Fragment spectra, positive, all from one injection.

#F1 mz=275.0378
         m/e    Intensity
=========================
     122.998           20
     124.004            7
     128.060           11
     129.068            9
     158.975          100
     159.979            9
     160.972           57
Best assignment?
Best ion formula, uncertain: C16H13Cl2+. (p = 0.65). Observed at 305 s.
Assigned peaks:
  m/z 122.998 C7H4Cl+
  m/z 128.060 C10H8+•
  m/z 129.068 C10H9+
  m/z 158.975 C7H5Cl2+

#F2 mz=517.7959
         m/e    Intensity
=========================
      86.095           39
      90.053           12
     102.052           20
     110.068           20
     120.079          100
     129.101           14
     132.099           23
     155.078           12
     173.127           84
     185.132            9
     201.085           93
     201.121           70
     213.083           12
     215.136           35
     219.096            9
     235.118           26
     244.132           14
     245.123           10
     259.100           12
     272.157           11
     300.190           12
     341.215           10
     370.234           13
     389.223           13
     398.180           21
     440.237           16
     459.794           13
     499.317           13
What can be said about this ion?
Low-mass fragments fit 120.079 C8H10N+, 90.053 C3H8NO2+, 86.095 C5H12N+. Possible markers: 120.079 (phenylalanine immonium), 86.095 (leucine or isoleucine immonium). Observed at 236 s.

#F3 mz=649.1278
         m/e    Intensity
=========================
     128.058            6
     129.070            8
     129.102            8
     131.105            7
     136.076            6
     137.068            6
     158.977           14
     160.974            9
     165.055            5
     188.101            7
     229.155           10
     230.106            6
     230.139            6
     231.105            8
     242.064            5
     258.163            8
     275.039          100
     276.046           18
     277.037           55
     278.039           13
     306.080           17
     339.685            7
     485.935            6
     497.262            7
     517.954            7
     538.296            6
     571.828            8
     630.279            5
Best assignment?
Low-mass fragments fit 129.102 C6H13N2O+, 129.070 C10H9+. Observed at 312 s.

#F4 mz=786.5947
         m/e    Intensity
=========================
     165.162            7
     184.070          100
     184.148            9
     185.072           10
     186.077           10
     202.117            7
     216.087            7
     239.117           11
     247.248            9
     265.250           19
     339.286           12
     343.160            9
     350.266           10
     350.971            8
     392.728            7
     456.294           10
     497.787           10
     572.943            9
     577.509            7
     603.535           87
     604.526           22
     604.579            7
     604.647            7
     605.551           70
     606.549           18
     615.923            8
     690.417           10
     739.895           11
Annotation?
Best ion formula, uncertain: C44H85NO8P+. Observed at 344 s.

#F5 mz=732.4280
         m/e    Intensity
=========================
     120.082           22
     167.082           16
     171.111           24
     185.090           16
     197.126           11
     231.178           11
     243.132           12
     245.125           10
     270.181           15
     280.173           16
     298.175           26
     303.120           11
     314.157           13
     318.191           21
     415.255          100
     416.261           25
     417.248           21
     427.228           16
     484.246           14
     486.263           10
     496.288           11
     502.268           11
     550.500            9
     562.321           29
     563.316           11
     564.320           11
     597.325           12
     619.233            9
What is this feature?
Likely formula C36H57N7O9 ([M+H]+, ion C36H58N7O9+). This scan alone may not settle the call. (p = 0.85). Observed at 247 s.
Assigned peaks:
  m/z 171.111 C8H15N2O2+
  m/z 185.090 C8H13N2O3+
  m/z 197.126 C10H17N2O2+
  m/z 245.125 C14H17N2O2+
  m/z 415.255 C24H35N2O4+
  m/z 502.268 C23H40N3O9+
  m/z 564.320 C29H46N3O8+
  m/z 597.325 C32H45N4O7+

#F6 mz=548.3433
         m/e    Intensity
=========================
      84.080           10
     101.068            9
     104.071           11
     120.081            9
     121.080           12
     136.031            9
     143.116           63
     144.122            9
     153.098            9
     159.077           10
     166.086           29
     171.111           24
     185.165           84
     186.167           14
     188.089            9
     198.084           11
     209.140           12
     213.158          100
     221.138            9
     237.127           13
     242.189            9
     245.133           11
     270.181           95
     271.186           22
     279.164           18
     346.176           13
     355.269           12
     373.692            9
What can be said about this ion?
Best ion formula, uncertain: C28H46N5O6+. This scan alone may not settle the call. (p = 0.77). Observed at 257 s.
Assigned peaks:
  m/z 84.080 C5H10N+
  m/z 143.116 C7H15N2O+
  m/z 159.077 C9H9N3+•
  m/z 171.111 C8H15N2O2+
  m/z 188.089 C8H14NO4+
  m/z 198.084 C8H12N3O3+
  m/z 209.140 C12H19NO2+•
  m/z 213.158 C11H21N2O2+
  m/z 242.189 C17H24N+
  m/z 279.164 C10H23N4O5+
  m/z 346.176 C20H26O5+•

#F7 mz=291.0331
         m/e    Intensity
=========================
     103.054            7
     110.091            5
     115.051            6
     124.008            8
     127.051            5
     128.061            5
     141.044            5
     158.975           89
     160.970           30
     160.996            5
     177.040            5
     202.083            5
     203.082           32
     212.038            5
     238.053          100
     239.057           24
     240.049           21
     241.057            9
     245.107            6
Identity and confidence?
Likely formula C16H12Cl2O ([M+H]+, ion C16H13Cl2O+). (p = 0.81). Observed at 275 s.
Assigned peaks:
  m/z 103.054 C8H7+
  m/z 141.044 C8H10Cl+
  m/z 158.975 C7H5Cl2+
  m/z 203.082 C16H11+ loss of H2Cl2O
  m/z 238.053 C16H11Cl+•
Possible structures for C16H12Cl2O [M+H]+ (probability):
  4-(3,4-dichlorophenyl)-3,4-dihydro-2H-naphthalen-1-one, O=C1CCC(c2ccc(Cl)c(Cl)c2)c2ccccc21 (0.36)
  4-(2,3-dichlorophenyl)-3,4-dihydro-2H-naphthalen-1-one, O=C1CCC(c2cccc(Cl)c2Cl)c2ccccc21 (0.07)
  4-(2,4-dichlorophenyl)-3,4-dihydro-2H-naphthalen-1-one, O=C1CCC(c2ccc(Cl)cc2Cl)c2ccccc21 (0.04)
  2-[(3,4-dichlorophenyl)methyl]-2,3-dihydroinden-1-one, O=C1c2ccccc2CC1Cc1ccc(Cl)c(Cl)c1 (0.03)
  other (0.50)

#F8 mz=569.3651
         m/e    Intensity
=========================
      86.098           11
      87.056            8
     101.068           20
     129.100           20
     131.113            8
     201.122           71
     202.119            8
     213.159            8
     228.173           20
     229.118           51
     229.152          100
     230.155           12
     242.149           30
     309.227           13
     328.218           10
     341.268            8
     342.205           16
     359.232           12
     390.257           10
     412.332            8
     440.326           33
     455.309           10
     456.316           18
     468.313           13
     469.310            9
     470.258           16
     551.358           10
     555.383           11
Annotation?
Best ion formula, uncertain: C27H49N6O7+. This scan alone may not settle the call. (p = 0.80). Observed at 275 s.
Assigned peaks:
  m/z 129.100 C6H13N2O+
  m/z 201.122 C9H17N2O3+
  m/z 213.159 C11H21N2O2+
  m/z 228.173 C16H22N+
  m/z 229.152 C11H21N2O3+
  m/z 242.149 C11H20N3O3+
  m/z 390.257 C18H36N3O6+
  m/z 468.313 C23H42N5O5+
  m/z 470.258 C21H36N5O7+ loss of C6H13N

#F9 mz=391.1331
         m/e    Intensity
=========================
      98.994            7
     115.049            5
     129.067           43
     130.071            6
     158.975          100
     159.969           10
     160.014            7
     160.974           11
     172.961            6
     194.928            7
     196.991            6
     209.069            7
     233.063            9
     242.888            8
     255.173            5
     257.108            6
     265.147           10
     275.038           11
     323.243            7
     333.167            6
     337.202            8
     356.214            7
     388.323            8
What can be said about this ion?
Likely formula C21H24Cl2N2O ([M+H]+, ion C21H25Cl2N2O+). (p = 0.86). Observed at 341 s.
Assigned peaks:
  m/z 129.067 C10H9+
  m/z 158.975 C7H5Cl2+
  m/z 159.969 C6H4Cl2N+
  m/z 196.991 C10H7Cl2+
  m/z 209.069 C13H9N2O+
  m/z 255.173 C18H23O+
  m/z 257.108 C17H18Cl+
  m/z 275.038 C16H13Cl2+

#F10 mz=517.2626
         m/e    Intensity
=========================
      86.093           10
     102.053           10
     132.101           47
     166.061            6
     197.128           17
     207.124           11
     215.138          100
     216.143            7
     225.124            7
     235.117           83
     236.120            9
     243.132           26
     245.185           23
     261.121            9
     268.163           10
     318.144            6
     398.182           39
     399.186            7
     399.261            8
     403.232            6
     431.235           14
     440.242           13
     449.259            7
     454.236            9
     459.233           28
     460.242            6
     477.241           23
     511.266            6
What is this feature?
Low-mass fragments fit 102.053 C4H8NO2+. Observed at 242 s.

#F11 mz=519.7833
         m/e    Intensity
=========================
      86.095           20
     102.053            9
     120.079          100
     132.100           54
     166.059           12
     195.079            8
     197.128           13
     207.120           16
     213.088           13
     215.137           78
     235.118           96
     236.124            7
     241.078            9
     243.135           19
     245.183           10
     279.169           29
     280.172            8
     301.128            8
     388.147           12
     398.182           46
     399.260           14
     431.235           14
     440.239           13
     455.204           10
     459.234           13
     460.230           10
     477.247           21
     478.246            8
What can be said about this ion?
Low-mass fragments fit 120.079 C8H10N+, 102.053 C4H8NO2+, 86.095 C5H12N+. Possible markers: 120.079 (phenylalanine immonium), 86.095 (leucine or isoleucine immonium). Observed at 240 s.

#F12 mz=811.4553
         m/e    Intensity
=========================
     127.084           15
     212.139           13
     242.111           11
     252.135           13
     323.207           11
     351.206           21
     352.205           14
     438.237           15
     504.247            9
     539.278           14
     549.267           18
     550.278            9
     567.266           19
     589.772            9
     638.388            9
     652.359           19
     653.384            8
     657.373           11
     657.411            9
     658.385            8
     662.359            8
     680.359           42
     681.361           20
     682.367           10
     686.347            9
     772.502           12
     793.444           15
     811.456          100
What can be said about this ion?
Best ion formula, uncertain: C37H63N8O12+. Another ion of the same compound would help confirm this. (p = 0.80). Observed at 234 s.
Assigned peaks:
  m/z 252.135 C17H18NO+
  m/z 549.267 C29H41O10+
  m/z 567.266 C20H39N8O11+
  m/z 682.367 C31H52N7O10+
  m/z 811.456 precursor

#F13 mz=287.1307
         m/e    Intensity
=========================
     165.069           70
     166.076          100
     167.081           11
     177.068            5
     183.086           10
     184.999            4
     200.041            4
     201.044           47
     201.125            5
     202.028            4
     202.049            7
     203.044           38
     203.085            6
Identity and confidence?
[M+H]+ of C17H19ClN2, probably 1-[(4-Chlorophenyl)phenylmethyl]piperazine, Clc1ccc(C(c2ccccc2)N2CCNCC2)cc1. Class: Benzene and substituted derivatives. (p = 0.85). Observed at 293 s.
Assigned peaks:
  m/z 165.069 C13H9+
  m/z 166.076 C13H10+•
  m/z 201.044 C13H10Cl+ (piece *C(c1ccccc1)c1ccc(Cl)cc1)
Possible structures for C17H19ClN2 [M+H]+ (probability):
  1-[(4-Chlorophenyl)phenylmethyl]piperazine, Clc1ccc(C(c2ccccc2)N2CCNCC2)cc1 (0.85)
  other (0.15)

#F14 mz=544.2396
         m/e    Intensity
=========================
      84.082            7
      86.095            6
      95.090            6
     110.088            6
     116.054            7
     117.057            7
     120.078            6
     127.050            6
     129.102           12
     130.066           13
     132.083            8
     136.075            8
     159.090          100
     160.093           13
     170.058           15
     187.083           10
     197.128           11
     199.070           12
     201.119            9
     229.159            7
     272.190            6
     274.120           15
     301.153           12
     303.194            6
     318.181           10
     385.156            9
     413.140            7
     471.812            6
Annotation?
Best ion formula, uncertain: C26H34N5O8+. This scan alone may not settle the call. (p = 0.78). Observed at 249 s.
Assigned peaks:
  m/z 86.095 C5H12N+
  m/z 120.078 C8H10N+
  m/z 127.050 C5H7N2O2+
  m/z 129.102 C6H13N2O+
  m/z 136.075 C8H10NO+
  m/z 159.090 C10H11N2+
  m/z 170.058 C11H8NO+
  m/z 197.128 C10H17N2O2+
  m/z 199.070 C8H11N2O4+
  m/z 274.120 C19H16NO+
  m/z 301.153 C17H21N2O3+
  m/z 303.194 C19H27O3+
  m/z 318.181 C22H24NO+
  m/z 385.156 C17H25N2O8+
  m/z 413.140 C20H21N4O6+

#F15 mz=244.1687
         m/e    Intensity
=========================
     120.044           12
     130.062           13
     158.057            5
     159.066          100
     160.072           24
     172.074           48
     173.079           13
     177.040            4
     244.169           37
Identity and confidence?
Likely formula C16H21NO ([M+H]+, ion C16H22NO+). This scan alone may not settle the call. (p = 0.89). Observed at 321 s.
Assigned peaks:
  m/z 120.044 C7H6NO+
  m/z 158.057 C10H8NO+ loss of C6H14
  m/z 159.066 C10H9NO+•
  m/z 172.074 C11H10NO+ loss of C5H12
  m/z 244.169 precursor
Possible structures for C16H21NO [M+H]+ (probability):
  HHQ, CCCCCCCc1cc(=O)c2ccccc2[nH]1 (0.29)
  2-(5-methylhexyl)-1H-quinolin-4-one, CC(C)CCCCc1cc(=O)c2ccccc2[nH]1 (0.08)
  other (0.63)

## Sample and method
Sample origin: Homo sapiens
Instrument: maXis
This injection: method: Bruker maXis Impact II, C18 reversed-phase LC-MS/MS; extract: ethyl acetate and methanol; material: sputum; clinical group: cystic fibrosis
Dataset: Longitudinal CF Sputum Samples
